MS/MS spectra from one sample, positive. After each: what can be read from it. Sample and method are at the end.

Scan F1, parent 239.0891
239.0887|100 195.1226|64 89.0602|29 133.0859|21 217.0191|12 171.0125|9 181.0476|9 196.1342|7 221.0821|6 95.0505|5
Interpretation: Composition C10H16NaO5+; not identified further. This scan alone may not settle the call. tR 36 s.

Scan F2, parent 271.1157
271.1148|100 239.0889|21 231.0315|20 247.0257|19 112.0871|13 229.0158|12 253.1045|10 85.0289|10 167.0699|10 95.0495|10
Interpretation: Precursor loses H2O to 253.1045, CH4O to 239.0889. Low-mass fragments fit 112.0871 C5H10N3+, 95.0495 C6H7O+, 85.0289 C4H5O2+. No confident formula. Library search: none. tR 37 s.

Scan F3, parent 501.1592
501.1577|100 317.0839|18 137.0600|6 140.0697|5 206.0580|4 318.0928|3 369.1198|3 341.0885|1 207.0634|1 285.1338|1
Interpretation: Tentatively COc1cc(OC)c(OC2OC(COC3OCC(O)(CO)C3O)C(O)C(O)C2O)c(OC)c1 or a related isomer (C20H30O13, [M+Na]+). Class: Organooxygen compounds. (p = 0.51). tR 37 s.
Peak assignments: 137.0600 C8H9O2+ | 206.0580 C11H10O4+• | 285.1338 C14H21O6+ | 317.0839 C11H18NaO9+ (C9H12O4 lost) | 501.1577 C20H30NaO13+ precursor

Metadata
Listed for the study as a whole: Homo sapiens, environmental samples
Mass spectrometer: Orbitrap (Q-Exactive)
Preparation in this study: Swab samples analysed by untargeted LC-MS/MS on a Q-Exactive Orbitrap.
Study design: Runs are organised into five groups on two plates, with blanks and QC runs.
Sample: material: swab
